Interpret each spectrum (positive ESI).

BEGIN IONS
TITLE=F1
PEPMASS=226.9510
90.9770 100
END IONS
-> Likely inorganic or metal-containing ion. Estimated probability 0.65. Elutes at 0.9 min. CE 55.

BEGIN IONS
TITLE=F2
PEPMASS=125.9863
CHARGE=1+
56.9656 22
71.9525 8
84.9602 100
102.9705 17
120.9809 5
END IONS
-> Reads as calcium adduct ion (CaC3H4NO2+). Estimated probability 0.65. Elutes at 0.7 min. CE 55.

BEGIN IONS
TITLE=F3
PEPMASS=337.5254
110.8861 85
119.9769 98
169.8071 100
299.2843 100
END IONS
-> Likely inorganic or metal-containing ion. Estimated probability 0.65. Elutes at 0.4 min. CE 55.

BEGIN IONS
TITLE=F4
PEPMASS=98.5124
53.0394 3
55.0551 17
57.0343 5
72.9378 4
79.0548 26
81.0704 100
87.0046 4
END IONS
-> No formula scored well. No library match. The spectrum may be mixed. Elutes at 0.6 min. CE 55.

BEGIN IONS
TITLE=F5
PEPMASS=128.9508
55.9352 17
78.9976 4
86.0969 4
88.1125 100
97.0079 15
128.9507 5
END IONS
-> Reads as iron adduct ion (FeC2H3NO2+). Estimated probability 0.97. Elutes at 0.6 min. CE 55.

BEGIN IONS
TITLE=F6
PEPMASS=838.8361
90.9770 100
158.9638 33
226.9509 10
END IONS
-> Reads as salt cluster ion (C12H12O24Na13+). Estimated probability 0.90. Elutes at 0.8 min. CE 55.

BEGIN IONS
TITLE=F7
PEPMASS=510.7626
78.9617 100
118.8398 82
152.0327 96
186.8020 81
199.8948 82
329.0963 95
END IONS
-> Likely inorganic or metal-containing ion. Estimated probability 0.65. Elutes at 0.2 min. CE 55.

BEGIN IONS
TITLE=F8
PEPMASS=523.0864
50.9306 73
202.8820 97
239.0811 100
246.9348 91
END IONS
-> Likely inorganic or metal-containing ion. Estimated probability 0.65. Elutes at 0.2 min. CE 55.

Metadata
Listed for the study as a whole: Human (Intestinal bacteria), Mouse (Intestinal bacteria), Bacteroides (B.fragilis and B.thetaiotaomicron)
MS platform: Thermo Q-Exactive HF
Study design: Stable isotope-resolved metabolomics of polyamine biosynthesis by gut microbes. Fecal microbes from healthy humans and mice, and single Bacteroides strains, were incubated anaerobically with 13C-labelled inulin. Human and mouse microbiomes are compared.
Treatment: 13C-labelled inulin tracer
Method: Fmoc-derivatization-LC-HRMS
Material: microbial cells
Time: 24 h
Sample metadata: sample source: mouse feces
Study: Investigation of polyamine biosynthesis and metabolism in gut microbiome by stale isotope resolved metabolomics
